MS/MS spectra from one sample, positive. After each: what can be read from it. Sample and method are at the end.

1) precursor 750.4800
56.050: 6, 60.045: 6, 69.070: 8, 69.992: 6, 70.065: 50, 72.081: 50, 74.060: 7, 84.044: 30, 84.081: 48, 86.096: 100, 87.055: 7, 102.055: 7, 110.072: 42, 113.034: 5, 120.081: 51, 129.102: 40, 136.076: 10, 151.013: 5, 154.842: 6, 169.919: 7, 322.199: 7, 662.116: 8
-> By mass alone: 136.076 C8H10NO+, 129.102 C6H13N2O+, 120.081 C8H10N+, 110.072 C5H8N3+, 102.055 C4H8NO2+, 87.055 C3H7N2O+, 86.096 C5H12N+, 84.081 C5H10N+, 84.044 C4H6NO+, 74.060 C3H8NO+, 72.081 C4H10N+, 70.065 C4H8N+, 69.070 C5H9+, 60.045 C2H6NO+, 56.050 C3H6N+. No formula scored well. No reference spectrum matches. Retention 5.8 min.

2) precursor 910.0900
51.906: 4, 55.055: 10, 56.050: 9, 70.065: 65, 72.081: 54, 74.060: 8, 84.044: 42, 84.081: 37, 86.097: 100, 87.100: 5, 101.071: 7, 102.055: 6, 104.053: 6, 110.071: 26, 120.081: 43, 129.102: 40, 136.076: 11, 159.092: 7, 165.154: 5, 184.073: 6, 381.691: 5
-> By mass alone: 159.092 C10H11N2+, 136.076 C8H10NO+, 129.102 C6H13N2O+, 120.081 C8H10N+, 110.071 C5H8N3+, 102.055 C4H8NO2+, 101.071 C4H9N2O+, 86.097 C5H12N+, 84.081 C5H10N+, 84.044 C4H6NO+, 74.060 C3H8NO+, 72.081 C4H10N+, 70.065 C4H8N+, 56.050 C3H6N+, 55.055 C4H7+. No formula scored well. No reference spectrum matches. Retention 5.6 min.

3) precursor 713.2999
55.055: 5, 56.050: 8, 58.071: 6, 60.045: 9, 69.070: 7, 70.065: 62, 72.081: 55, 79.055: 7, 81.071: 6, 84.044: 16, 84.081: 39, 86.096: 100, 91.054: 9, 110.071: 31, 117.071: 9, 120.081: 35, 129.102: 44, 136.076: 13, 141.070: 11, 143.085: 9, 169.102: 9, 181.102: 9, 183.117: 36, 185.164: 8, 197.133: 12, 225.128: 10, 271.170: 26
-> By mass alone: 169.102 C13H13+, 143.085 C11H11+, 141.070 C11H9+, 136.076 C8H10NO+, 129.102 C6H13N2O+, 120.081 C8H10N+, 110.071 C5H8N3+, 91.054 C7H7+, 86.096 C5H12N+, 84.081 C5H10N+, 84.044 C4H6NO+, 81.071 C6H9+, 79.055 C6H7+, 72.081 C4H10N+, 70.065 C4H8N+, 69.070 C5H9+, 60.045 C2H6NO+, 56.050 C3H6N+, 55.055 C4H7+. No formula scored well. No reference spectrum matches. Retention 5.6 min.

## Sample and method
Species: Mus musculus
MS platform: Q Exactive
Study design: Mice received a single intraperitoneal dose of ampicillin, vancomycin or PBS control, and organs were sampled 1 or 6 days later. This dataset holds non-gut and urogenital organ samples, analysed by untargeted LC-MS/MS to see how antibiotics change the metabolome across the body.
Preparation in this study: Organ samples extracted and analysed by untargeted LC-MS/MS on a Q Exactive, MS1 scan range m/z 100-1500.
Sex: female
Material: thymus
Dataset: ABX 3D Mouse Plates 22-28
Accession: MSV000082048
